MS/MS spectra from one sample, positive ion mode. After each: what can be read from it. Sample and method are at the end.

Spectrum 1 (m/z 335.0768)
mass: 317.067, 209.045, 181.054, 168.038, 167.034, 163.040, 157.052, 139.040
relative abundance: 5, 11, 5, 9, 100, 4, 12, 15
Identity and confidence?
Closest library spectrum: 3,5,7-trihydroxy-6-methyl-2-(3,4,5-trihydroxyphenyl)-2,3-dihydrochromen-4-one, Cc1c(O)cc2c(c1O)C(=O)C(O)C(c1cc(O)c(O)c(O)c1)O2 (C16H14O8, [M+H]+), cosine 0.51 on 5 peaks; too weak to name it. Retention time: 3.3 min.

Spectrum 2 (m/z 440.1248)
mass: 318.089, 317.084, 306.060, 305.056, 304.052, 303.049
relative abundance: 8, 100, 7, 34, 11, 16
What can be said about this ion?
Ranked ion formulas (unconfirmed): C20H23N3NaO5S+, score 0.33. Retention time: 2.8 min.

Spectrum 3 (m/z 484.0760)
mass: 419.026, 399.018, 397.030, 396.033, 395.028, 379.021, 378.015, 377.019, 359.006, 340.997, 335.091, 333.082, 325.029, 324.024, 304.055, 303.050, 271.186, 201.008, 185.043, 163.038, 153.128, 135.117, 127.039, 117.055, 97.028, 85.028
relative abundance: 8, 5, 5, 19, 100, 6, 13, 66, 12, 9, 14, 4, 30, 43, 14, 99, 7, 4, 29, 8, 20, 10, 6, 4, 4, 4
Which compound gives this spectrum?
Ranked ion formulas (unconfirmed): C13H24N3NaO11PS+, score 0.22. Low-mass fragments fit 153.128 C10H17O+, 135.117 C10H15+, 127.039 C6H7O3+. Retention time: 3.8 min.

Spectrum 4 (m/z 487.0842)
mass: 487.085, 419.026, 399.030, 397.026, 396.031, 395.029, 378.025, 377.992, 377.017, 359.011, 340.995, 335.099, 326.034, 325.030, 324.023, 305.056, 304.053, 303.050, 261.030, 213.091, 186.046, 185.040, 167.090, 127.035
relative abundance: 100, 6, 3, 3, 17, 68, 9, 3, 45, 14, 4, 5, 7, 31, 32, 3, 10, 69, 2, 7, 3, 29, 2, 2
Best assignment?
Hyperoside, O=c1c(OC2OC(CO)C(O)C(O)C2O)c(-c2ccc(O)c(O)c2)oc2cc(O)cc(O)c12 or a close isomer (C21H20O12, [M+Na]+). Retention time: 3.8 min.

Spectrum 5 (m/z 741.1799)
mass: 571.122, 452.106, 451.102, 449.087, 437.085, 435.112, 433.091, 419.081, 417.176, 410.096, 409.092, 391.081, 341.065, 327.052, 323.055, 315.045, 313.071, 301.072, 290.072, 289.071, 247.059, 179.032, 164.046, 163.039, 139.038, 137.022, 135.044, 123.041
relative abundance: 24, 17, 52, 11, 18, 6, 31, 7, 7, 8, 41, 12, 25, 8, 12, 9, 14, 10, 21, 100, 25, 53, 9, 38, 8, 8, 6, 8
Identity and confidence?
[M+H]+ of C39H32O15, probably cinchonain IIa, O=C1CC(c2ccc(O)c(O)c2)c2c(cc(O)c3c2OC(c2ccc(O)c(O)c2)C(O)C3c2c(O)cc(O)c3c2OC(c2ccc(O)c(O)c2)C(O)C3)O1. Estimated probability 0.73. Retention time: 3.5 min.
Structure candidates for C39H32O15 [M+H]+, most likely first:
cinchonain IIa, O=C1CC(c2ccc(O)c(O)c2)c2c(cc(O)c3c2OC(c2ccc(O)c(O)c2)C(O)C3c2c(O)cc(O)c3c2OC(c2ccc(O)c(O)c2)C(O)C3)O1, p=0.73
none of these, p=0.27
Annotated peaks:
571.122 C31H23O11+
451.102 C24H19O9+
449.087 C24H17O9+
437.085 C23H17O9+
433.091 C24H17O8+
419.081 C16H19O13+
409.092 C22H17O8+
391.081 C22H15O7+
341.065 C18H13O7+
323.055 C18H11O6+
313.071 C17H13O6+
289.071 C15H13O6+
247.059 C13H11O5+
163.039 C9H7O3+
139.038 C7H7O3+
135.044 C8H7O2+

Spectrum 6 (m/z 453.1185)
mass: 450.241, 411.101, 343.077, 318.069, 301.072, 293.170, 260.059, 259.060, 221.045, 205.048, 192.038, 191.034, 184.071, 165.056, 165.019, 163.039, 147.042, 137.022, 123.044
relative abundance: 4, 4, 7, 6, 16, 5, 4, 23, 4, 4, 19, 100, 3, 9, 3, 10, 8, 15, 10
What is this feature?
Low-mass fragments fit 123.044 C7H7O2+. Retention time: 4.3 min.

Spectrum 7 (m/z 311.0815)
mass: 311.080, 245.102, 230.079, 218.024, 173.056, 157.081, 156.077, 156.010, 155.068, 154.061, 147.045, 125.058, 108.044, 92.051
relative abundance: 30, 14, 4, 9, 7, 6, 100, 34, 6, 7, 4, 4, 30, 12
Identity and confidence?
[M+H]+ of C12H14N4O4S, probably Sulfadimethoxine, COc1cc(NS(=O)(=O)c2ccc(N)cc2)nc(OC)n1. Estimated probability 0.79. Retention time: 4.4 min.
Structure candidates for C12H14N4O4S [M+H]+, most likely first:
Sulfadimethoxine, COc1cc(NS(=O)(=O)c2ccc(N)cc2)nc(OC)n1, p=0.79
sulphamoprine, COc1cc(OC)nc(NS(=O)(=O)c2ccc(N)cc2)n1, p=0.09
Sulfadoxine, COc1ncnc(NS(=O)(=O)c2ccc(N)cc2)c1OC, p=0.05
none of these, p=0.07
Annotated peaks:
311.080 C12H15N4O4S+ precursor
218.024 C6H8N3O4S+
173.056 C6H9N2O4+
156.077 C6H10N3O2+
156.010 C6H6NO2S+
154.061 C6H8N3O2+
108.044 C6H6NO+

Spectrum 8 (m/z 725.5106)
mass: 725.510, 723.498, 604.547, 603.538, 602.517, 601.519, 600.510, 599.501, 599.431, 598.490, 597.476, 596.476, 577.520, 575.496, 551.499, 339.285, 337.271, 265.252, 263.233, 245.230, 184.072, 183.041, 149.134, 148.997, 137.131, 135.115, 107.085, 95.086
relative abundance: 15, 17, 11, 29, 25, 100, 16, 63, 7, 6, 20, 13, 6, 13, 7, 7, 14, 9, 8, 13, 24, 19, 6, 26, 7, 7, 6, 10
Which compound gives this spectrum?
Ion C41H74O8P+, likely [M+H]+ of C41H73O8P; structure open. This scan alone may not settle the call. Estimated probability 0.90. Retention time: 9.3 min.
Structure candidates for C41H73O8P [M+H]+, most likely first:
CCCCCC=CCC=CCCCCCCCC(=O)OCC(COP(=O)(O)OCC)OC(=O)CCCCCCCC=CCC=CCCCCC, p=0.30
CCC=CCC=CCC=CCCCCCCCCCC(=O)OC(COC(=O)CCCCCCCC=CCCCCCC)COP(=O)(O)OCC, p=0.07
none of these, p=0.63
Annotated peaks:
725.510 C41H74O8P+ precursor
601.519 C39H69O4+
600.510 C39H68O4+•
599.501 C39H67O4+
577.520 C37H69O4+
265.252 C18H33O+
184.072 C9H12O4+•
183.041 C5H12O5P+
107.085 C8H11+
95.086 C7H11+

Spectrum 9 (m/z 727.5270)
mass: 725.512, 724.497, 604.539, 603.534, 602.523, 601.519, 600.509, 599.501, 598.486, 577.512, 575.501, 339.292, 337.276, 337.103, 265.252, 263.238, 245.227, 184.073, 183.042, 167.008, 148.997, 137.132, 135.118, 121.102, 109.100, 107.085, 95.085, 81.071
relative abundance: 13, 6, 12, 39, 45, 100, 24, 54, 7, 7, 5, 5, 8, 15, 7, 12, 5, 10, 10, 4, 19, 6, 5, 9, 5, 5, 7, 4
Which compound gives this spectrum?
[M+H]+ of C41H75O8P; a weak lead is CCCCCC=CCC=CCCCCCCCC(=O)OC(COC(=O)CCCCCCCC=CCCCCCCCC)COP(=O)(O)OCC or something close to it. Estimated probability 0.59. Retention time: 9.8 min.
Structure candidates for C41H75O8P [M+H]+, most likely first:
CCCCCC=CCC=CCCCCCCCC(=O)OC(COC(=O)CCCCCCCC=CCCCCCCCC)COP(=O)(O)OCC, p=0.59
CCCCCC=CCC=CCCCCCCCCCC(=O)OC(COC(=O)CCCCCCCC=CCCCCCC)COP(=O)(O)OCC, p=0.04
none of these, p=0.37
Annotated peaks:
603.534 C39H71O4+
601.519 C39H69O4+
600.509 C39H68O4+•
599.501 C39H67O4+
575.501 C37H67O4+
265.252 C18H33O+
263.238 C18H31O+
245.227 C18H29+
183.042 C5H12O5P+
137.132 C10H17+
135.118 C10H15+
121.102 C9H13+
109.100 C8H13+
107.085 C8H11+
95.085 C7H11+

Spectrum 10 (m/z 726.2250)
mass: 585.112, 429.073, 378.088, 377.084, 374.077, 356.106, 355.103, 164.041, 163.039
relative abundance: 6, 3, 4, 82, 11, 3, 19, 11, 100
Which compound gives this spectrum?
[2M+NH4]+ of C16H18O9; a weak lead is Chlorogenic Acid, O=C(C=Cc1ccc(O)c(O)c1)OC1CC(O)(C(=O)O)CC(O)C1O or something close to it. This ion alone may not settle the call. Estimated probability 0.55. Retention time: 2.3 min.
Annotated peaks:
374.077 C22H14O6+•
355.103 C16H19O9+
163.039 C9H7O3+

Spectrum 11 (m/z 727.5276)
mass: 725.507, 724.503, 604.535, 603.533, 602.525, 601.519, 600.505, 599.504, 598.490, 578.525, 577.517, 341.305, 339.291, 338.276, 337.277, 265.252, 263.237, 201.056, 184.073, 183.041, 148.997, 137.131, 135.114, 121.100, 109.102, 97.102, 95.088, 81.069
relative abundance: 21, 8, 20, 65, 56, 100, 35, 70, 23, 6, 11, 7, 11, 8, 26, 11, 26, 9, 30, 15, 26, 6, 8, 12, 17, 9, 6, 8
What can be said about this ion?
[M+H]+ of C41H75O8P; a weak lead is CCCCCC=CCC=CCCCCCCCC(=O)OC(COC(=O)CCCCCCCC=CCCCCCCCC)COP(=O)(O)OCC or something close to it. Estimated probability 0.59. Retention time: 9.5 min.
Structure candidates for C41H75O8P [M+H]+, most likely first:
CCCCCC=CCC=CCCCCCCCC(=O)OC(COC(=O)CCCCCCCC=CCCCCCCCC)COP(=O)(O)OCC, p=0.59
CCCCCC=CCC=CCCCCCCCCCC(=O)OC(COC(=O)CCCCCCCC=CCCCCCC)COP(=O)(O)OCC, p=0.04
none of these, p=0.37
Annotated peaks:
603.533 C39H71O4+
602.525 C39H70O4+•
601.519 C39H69O4+
599.504 C39H67O4+
577.517 C37H69O4+
341.305 C21H41O3+
339.291 C21H39O3+
265.252 C18H33O+
263.237 C18H31O+
184.073 C9H12O4+•
183.041 C5H12O5P+
121.100 C9H13+
97.102 C7H13+
81.069 C6H9+

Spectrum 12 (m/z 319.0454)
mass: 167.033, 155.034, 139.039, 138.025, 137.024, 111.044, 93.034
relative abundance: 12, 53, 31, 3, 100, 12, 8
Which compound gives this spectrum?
Ion C15H11O8+, likely [M+H]+ of C15H10O8; structure open. Estimated probability 0.88. Retention time: 3.5 min.
Annotated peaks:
167.033 C8H7O4+
155.034 C7H7O4+
139.039 C7H7O3+
137.024 C7H5O3+
93.034 C6H5O+

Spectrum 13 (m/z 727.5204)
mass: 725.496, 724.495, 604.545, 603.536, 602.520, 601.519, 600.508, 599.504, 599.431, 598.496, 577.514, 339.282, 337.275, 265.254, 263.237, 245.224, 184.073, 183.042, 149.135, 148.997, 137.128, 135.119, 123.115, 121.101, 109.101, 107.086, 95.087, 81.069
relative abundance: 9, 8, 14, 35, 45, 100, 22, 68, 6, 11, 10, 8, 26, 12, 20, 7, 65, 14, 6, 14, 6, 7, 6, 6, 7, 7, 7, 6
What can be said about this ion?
Low-mass fragments fit 121.101 C9H13+, 109.101 C8H13+, 107.086 C8H11+. Retention time: 9.3 min.

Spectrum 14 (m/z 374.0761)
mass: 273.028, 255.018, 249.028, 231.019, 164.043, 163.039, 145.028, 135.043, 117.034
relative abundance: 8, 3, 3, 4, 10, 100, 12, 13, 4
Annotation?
Unknown. Retention time: 2.2 min.

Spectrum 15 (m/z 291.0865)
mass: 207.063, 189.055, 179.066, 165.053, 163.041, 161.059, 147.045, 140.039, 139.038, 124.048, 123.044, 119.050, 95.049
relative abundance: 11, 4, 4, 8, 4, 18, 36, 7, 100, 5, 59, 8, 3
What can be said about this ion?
Best ion formula, uncertain: C15H15O6+. The call may need more than this one scan. Estimated probability 0.80. Retention time: 1.7 min.
Annotated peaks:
189.055 C11H9O3+
161.059 C10H9O2+
147.045 C9H7O2+
139.038 C7H7O3+
123.044 C7H7O2+

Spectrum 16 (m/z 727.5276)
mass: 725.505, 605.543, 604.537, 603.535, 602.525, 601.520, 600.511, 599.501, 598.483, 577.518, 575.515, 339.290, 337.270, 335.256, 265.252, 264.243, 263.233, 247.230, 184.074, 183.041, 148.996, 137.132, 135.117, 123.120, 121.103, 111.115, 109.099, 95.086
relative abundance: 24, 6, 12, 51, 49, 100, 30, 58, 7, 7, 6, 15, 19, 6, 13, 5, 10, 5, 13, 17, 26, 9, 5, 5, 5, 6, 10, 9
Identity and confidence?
[M+H]+ of C41H75O8P; a weak lead is CCCCCC=CCC=CCCCCCCCC(=O)OC(COC(=O)CCCCCCCC=CCCCCCCCC)COP(=O)(O)OCC or something close to it. Estimated probability 0.60. Retention time: 9.7 min.
Structure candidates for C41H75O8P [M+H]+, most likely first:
CCCCCC=CCC=CCCCCCCCC(=O)OC(COC(=O)CCCCCCCC=CCCCCCCCC)COP(=O)(O)OCC, p=0.60
CCCCCC=CCC=CCCCCCCCCCC(=O)OC(COC(=O)CCCCCCCC=CCCCCCC)COP(=O)(O)OCC, p=0.04
none of these, p=0.36
Annotated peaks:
603.535 C39H71O4+
601.520 C39H69O4+
600.511 C39H68O4+•
599.501 C39H67O4+
577.518 C37H69O4+
575.515 C34H72O4P+
339.290 C21H39O3+
265.252 C18H33O+
183.041 C5H12O5P+
137.132 C10H17+
135.117 C10H15+
95.086 C7H11+

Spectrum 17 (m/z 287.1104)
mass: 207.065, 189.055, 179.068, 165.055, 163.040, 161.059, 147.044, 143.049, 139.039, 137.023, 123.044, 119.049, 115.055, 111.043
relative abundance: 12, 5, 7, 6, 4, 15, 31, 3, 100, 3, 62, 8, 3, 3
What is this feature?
Ranked ion formulas (unconfirmed): C11H20NaO7+, score 0.36. Low-mass fragments fit 123.044 C7H7O2+. Retention time: 1.8 min.

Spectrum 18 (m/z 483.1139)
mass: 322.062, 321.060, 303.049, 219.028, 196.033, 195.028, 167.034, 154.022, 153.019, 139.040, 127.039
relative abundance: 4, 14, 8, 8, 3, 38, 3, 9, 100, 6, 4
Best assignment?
[M+H]+ of C21H22O13; a weak lead is O=C1c2c(O)cc(O)cc2OC(c2cc(O)c(O)c(OC3OC(CO)C(O)C(O)C3O)c2)C1O or something close to it. Estimated probability 0.50. Retention time: 1.9 min.
Annotated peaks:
321.060 C15H13O8+
303.049 C15H11O7+
219.028 C11H7O5+
195.028 C9H7O5+
153.019 C7H5O4+
127.039 C6H7O3+

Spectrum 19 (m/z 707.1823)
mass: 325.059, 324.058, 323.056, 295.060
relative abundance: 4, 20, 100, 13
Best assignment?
Best ion formula, uncertain: C32H35O18+. Estimated probability 0.80. Retention time: 3.5 min.
Annotated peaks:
323.056 C18H11O6+
295.060 C17H11O5+

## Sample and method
Source given for the study: food metagenome
Acquired on: maXis
Sample: extract: ethanol; food type: Blueberries_raw; material: Garden Blueberry; method: C18 RP-UHPLC, positive mode, Bruker maXis Impact; setting: food
Study: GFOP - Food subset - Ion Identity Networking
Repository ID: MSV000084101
